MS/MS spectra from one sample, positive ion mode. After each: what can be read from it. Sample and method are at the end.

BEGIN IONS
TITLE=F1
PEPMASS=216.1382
55.054 13 C4H7+
57.070 13 C4H9+
81.070 27 C6H9+
83.085 19 C6H11+
92.904 11
93.070 12 C7H9+
107.085 18 C8H11+
121.101 22 C9H13+
123.117 11 C9H15+
134.060 100 C8H8NO+
151.940 38
163.148 50
199.169 36
216.138 90 C14H18NO+ (precursor)
END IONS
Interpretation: C14H18NO+; most likely C14H17NO as [M+H]+. No structure assigned. tR 367 s.
Possible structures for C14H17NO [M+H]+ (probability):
  2-cyclohexyl-3H-isoindol-1-one, O=C1c2ccccc2CN1C1CCCCC1: 0.49
  not listed: 0.51

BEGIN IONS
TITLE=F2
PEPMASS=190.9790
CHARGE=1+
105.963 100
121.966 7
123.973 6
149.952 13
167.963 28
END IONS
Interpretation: Likely inorganic or metal-containing ion. tR 312 s.

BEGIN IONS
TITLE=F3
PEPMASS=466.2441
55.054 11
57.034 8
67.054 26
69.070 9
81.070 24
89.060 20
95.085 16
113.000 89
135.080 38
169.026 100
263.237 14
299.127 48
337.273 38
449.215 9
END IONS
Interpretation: Ion formula probably C24H36NO8+. This spectrum alone may not be enough to confirm it. Much of the strong signal is not assigned to this ion. tR 361 s.

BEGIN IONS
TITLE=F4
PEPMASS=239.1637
57.034 4 C3H5O+
59.049 88 C3H7O+
71.049 3
95.049 17 C6H7O+
105.033 100 C7H5O+
113.060 8 C6H9O2+
117.091 5 C6H13O2+
121.101 5 C9H13+
123.080 6 C8H11O+
163.075 69
END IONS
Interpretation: Ion formula probably C14H23O3+. A better scan would help confirm this. tR 343 s.

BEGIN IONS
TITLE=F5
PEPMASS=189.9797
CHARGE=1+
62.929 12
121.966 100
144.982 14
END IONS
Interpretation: Likely inorganic or metal-containing ion. tR 370 s.

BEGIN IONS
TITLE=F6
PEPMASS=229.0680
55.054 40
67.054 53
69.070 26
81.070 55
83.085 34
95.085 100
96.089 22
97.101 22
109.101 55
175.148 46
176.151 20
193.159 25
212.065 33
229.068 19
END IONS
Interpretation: Ion formula probably C14H13OS+. This spectrum alone may not be enough to confirm it. tR 355 s.

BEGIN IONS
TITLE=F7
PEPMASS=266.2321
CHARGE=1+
57.070 19 C4H9+
59.049 100 C3H7O+
115.112 18 C7H15O+
117.091 5 C6H13O2+
173.153 13 C10H21O2+
249.205 11 C13H29O4+
END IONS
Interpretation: [M+NH4]+ of C13H28O4; a weak lead is Tri(propylene glycol) butyl ether, CCCCOCC(C)OCC(C)OCC(C)O or something close to it. Class: Organooxygen compounds. tR 374 s.
Possible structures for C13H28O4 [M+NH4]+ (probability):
  Tri(propylene glycol) butyl ether, CCCCOCC(C)OCC(C)OCC(C)O: 0.19
  3-[3-(3-butoxypropoxy)propoxy]propan-1-ol, CCCCOCCCOCCCOCCCO: 0.14
  not listed: 0.67

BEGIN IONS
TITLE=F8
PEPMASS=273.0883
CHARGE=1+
57.034 11 C3H5O+
91.054 8 C7H7+
95.049 11 C6H7O+
98.984 10 H4O4P+
107.049 9 C7H7O+
115.054 17 C9H7+
117.070 10 C9H9+
175.015 76 C6H8O4P+
186.173 5
187.015 46 C7H8O4P+
215.046 100 C9H12O4P+
273.090 16 C12H18O5P+ (precursor)
END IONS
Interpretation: Ion formula probably C12H18O5P+. tR 335 s.

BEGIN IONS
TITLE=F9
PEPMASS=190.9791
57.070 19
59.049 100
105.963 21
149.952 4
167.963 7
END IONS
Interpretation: Likely inorganic or metal-containing ion. A better scan would help confirm this. tR 339 s.

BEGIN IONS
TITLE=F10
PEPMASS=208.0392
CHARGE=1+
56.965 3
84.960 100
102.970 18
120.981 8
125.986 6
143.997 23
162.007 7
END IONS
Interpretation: Reads as calcium adduct ion (CaC7H10N3O2+). tR 356 s.

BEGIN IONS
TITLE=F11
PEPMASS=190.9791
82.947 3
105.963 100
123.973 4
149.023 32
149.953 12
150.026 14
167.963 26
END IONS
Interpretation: Likely inorganic or metal-containing ion. tR 374 s.

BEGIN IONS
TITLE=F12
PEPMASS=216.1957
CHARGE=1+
55.054 12 C4H7+
67.054 5 C5H7+
69.070 7 C5H9+
81.070 24 C6H9+
83.085 12 C6H11+
93.070 9 C7H9+
95.085 9 C7H11+
107.085 16 C8H11+
121.101 17 C9H13+
123.116 12 C9H15+
134.060 100
151.940 23
163.148 45 C12H19+
199.169 31 C12H23O2+
END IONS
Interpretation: C12H26NO2+; most likely C12H22O2 as [M+NH4]+. No structure assigned. tR 366 s.
Possible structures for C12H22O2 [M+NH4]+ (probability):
  5-propan-2-ylnonane-2,8-dione, CC(=O)CCC(CCC(C)=O)C(C)C: 0.08
  dodecane-2,11-dione, CC(=O)CCCCCCCCC(C)=O: 0.04
  not listed: 0.88

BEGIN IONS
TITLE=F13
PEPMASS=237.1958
57.034 7 C3H5O+
59.049 5 C3H7O+
69.070 3
72.044 4 C3H6NO+
75.044 4
97.065 6 C6H9O+
100.076 4
105.033 15 C7H5O+
109.065 5 C7H9O+
115.075 25
119.049 57 C8H7O+
163.076 9
172.977 4
192.138 100 C12H18NO+
END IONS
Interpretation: Ion formula probably C14H25N2O+. Another ion of the same compound would help confirm this. tR 352 s.

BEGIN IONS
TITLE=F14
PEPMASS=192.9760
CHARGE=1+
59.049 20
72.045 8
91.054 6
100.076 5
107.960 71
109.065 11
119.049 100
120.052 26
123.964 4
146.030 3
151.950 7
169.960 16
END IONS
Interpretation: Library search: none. No formula scored well. tR 370 s.

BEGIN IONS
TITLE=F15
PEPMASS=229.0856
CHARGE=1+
51.999 3
55.054 5 C4H7+
67.055 4 C5H7+
68.997 5 C3HO2+
117.139 5
119.975 10
120.976 6
135.962 5
159.081 7 C11H11O+
186.068 6 C12H10O2+•
201.091 32 C13H13O2+
229.085 100 C14H13O3+ (precursor)
END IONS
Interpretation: Ion formula probably C14H13O3+. tR 333 s.
Possible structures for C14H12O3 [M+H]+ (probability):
  3-(4-methoxyphenoxy)benzaldehyde, COc1ccc(Oc2cccc(C=O)c2)cc1: 0.12
  11-methyl-4,6-dihydropyrano[3,2-h][1]benzoxepin-9-one, Cc1c2c(cc3c1OC(=O)C=CC3)CC=CO2: 0.06
  4,6,7-trimethylfuro[3,2-g]chromen-5-one, Cc1oc2cc3occc3c(C)c2c(=O)c1C: 0.04
  not listed: 0.78

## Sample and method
Mass spectrometer: Q Exactive
Run type: blank
Title: BAAT knockout mouse metabolome
Tags: Mouse, bile acid, BAAT
